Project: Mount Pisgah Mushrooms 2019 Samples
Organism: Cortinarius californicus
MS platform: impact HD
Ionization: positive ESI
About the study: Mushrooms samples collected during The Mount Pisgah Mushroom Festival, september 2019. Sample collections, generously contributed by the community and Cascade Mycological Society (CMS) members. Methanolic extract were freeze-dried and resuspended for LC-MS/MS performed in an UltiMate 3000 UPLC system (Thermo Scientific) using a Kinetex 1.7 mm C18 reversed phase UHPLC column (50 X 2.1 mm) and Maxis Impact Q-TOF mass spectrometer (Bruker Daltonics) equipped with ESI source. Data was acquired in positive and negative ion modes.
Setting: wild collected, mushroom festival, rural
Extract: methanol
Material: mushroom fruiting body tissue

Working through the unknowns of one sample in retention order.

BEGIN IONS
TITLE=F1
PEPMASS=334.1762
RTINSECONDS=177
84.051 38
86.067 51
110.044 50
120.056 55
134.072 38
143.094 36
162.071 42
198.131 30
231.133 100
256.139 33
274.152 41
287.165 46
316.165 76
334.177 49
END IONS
Precursor loses H2O to 316.165. Formula candidates: C17H24N3O4+ (score 0.67, explains 48%). The first would be C17H23N3O4 as [M+H]+. Under C17H24N3O4+: main product ions: 316.165 C17H22N3O3+, 231.133 C10H19N2O4+, 134.072 C7H8N3+, 120.056 C6H6N3+, 110.044 C2H8NO4+.

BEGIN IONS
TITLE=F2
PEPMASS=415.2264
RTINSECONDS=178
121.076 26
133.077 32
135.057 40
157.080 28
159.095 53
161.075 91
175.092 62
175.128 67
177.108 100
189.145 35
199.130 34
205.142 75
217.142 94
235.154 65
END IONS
Low-mass fragments fit 121.076 C7H9N2+.

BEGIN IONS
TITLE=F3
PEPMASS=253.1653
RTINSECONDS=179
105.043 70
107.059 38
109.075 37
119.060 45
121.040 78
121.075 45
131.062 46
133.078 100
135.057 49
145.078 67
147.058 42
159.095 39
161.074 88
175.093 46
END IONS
Low-mass fragments fit 121.075 C7H9N2+, 119.060 C7H7N2+.

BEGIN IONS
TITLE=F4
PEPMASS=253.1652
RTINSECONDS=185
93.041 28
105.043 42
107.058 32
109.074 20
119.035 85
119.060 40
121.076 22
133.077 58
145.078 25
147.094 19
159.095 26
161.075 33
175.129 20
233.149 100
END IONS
Low-mass fragments fit 121.076 C7H9N2+, 119.060 C7H7N2+.

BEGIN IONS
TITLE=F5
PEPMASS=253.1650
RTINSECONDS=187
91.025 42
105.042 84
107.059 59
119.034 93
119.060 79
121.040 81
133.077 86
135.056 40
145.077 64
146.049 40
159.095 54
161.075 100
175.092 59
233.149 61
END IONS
Low-mass fragments fit 119.060 C7H7N2+.

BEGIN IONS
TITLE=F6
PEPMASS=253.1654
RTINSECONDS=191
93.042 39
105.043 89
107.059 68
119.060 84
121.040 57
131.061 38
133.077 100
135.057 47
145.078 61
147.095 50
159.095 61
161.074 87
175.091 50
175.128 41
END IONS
Low-mass fragments fit 119.060 C7H7N2+.

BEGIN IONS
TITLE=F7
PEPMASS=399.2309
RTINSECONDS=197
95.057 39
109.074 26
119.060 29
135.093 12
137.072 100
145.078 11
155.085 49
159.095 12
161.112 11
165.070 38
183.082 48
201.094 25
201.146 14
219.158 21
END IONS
Low-mass fragments fit 119.060 C7H7N2+.

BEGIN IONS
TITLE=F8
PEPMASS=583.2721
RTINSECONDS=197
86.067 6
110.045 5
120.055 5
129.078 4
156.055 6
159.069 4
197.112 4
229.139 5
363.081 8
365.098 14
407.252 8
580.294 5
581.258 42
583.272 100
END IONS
Low-mass fragments fit 156.055 C9H6N3+, 120.055 C6H6N3+.

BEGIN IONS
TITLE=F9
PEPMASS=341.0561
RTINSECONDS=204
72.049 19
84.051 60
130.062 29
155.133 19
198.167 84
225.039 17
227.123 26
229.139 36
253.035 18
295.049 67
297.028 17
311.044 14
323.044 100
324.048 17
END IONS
Precursor loses H2O to 323.044, CH2O to 311.044, CH2O2 to 295.049.

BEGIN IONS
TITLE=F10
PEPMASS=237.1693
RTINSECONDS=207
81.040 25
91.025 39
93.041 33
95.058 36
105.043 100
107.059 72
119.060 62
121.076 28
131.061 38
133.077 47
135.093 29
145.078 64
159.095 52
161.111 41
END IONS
Low-mass fragments fit 121.076 C7H9N2+, 119.060 C7H7N2+.

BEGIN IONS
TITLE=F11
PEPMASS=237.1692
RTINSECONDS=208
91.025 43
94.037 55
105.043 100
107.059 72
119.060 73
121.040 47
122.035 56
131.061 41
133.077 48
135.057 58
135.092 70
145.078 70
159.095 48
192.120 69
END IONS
Low-mass fragments fit 122.035 C5H4N3O+, 119.060 C7H7N2+.

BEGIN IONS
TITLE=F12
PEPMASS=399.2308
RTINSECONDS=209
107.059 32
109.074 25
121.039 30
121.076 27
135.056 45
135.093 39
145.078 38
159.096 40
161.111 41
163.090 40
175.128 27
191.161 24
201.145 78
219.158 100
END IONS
Low-mass fragments fit 121.076 C7H9N2+.

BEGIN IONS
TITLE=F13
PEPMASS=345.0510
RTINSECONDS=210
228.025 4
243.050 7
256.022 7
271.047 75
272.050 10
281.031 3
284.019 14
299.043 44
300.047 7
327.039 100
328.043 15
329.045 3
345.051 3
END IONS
Precursor loses H2O to 327.039, CH2O2 to 299.043. Formula candidates: C11H13N4O7S+ (score 0.34, explains 72%); C14H18ClN2O2S2+ (score 0.09, explains 82%); C13H14ClN2O7+ (score 0.09, explains 71%).

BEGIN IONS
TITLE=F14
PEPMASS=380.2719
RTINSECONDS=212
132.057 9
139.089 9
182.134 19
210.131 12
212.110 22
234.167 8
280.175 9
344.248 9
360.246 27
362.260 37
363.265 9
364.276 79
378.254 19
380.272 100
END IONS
Precursor loses H2O to 362.260. Formula candidates: C22H39NO2P+ (score 0.24, explains 49%).

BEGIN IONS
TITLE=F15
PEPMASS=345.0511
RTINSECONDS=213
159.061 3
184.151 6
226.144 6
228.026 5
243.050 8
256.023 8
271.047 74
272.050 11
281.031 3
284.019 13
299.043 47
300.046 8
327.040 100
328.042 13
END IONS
Precursor loses H2O to 327.040. Formula candidates: C17H11F2N2O2S+ (score 0.73, explains 68%); C11H13N4O7S+ (score 0.24, explains 65%). The first would be C17H10F2N2O2S as [M+H]+. Under C17H11F2N2O2S+: fragments: 327.040 C17H9F2N2OS+, 299.043 C16H9F2N2S+, 284.019 C15H7FNO2S+.

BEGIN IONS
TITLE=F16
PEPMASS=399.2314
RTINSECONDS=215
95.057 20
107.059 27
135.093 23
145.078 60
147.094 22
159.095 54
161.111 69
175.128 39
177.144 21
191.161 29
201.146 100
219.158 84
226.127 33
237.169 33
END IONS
Unassigned.

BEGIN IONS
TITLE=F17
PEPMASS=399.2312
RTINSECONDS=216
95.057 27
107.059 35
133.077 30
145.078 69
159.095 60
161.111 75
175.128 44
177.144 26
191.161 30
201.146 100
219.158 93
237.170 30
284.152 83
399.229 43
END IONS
No annotation.

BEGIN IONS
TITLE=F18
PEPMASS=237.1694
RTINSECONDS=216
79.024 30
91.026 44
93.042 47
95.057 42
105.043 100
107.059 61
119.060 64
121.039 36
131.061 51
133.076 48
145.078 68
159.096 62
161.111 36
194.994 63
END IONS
Low-mass fragments fit 133.076 C8H9N2+, 119.060 C7H7N2+.

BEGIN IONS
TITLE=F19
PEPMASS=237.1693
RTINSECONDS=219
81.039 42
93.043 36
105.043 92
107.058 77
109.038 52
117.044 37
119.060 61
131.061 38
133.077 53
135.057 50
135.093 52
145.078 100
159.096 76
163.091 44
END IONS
Low-mass fragments fit 119.060 C7H7N2+.

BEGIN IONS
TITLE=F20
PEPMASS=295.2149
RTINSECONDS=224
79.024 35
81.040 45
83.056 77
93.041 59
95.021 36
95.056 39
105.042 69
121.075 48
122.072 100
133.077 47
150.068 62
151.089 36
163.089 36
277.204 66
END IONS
Precursor loses H2O to 277.204.

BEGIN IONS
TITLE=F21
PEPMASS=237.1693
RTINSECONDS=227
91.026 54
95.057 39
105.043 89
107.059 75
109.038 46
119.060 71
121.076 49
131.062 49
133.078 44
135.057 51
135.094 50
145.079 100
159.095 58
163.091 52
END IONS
Low-mass fragments fit 121.076 C7H9N2+, 119.060 C7H7N2+.

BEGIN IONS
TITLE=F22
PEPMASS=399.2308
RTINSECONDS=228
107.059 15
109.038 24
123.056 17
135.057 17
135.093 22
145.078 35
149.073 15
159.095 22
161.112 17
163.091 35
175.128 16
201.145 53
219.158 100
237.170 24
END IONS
Low-mass fragments fit 123.056 C6H7N2O+.

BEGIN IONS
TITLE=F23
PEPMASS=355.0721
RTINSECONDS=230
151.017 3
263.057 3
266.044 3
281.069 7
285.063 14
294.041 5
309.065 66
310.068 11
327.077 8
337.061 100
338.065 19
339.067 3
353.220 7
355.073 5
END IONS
Precursor loses H2O to 337.061, CH2O2 to 309.065.

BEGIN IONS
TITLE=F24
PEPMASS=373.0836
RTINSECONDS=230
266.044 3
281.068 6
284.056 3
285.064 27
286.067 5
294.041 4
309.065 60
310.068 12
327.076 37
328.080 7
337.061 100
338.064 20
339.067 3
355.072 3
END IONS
Precursor loses 2 H2O to 337.061, CH2O2 to 327.076. Formula candidates: C16H16F3N2O3S+ (score 0.49, explains 97%).

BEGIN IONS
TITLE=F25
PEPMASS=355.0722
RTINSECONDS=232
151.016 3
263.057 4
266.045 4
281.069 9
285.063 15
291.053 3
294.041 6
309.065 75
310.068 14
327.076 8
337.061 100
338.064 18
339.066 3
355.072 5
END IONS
Precursor loses H2O to 337.061, CH2O2 to 309.065.

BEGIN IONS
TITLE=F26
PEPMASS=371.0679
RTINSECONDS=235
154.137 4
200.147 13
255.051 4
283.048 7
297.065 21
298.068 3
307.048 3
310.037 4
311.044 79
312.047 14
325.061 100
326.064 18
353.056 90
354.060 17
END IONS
Precursor loses H2O to 353.056, CH2O2 to 325.061.

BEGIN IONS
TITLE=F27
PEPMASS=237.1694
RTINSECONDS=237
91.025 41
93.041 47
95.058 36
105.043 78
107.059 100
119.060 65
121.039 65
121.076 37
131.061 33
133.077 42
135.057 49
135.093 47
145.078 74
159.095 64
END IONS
Low-mass fragments fit 121.076 C7H9N2+, 119.060 C7H7N2+.

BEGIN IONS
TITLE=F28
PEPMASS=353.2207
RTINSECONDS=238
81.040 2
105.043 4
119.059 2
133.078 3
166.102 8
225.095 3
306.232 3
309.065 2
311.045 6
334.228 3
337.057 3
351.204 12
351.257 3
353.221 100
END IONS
Tentative composition C20H30N2NaO2+. This scan alone may not settle the call.

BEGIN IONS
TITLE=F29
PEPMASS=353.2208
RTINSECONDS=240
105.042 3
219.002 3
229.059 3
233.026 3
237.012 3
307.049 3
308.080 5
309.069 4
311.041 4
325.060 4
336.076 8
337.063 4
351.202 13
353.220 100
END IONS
Tentative composition C20H30N2NaO2+. This scan alone may not settle the call.
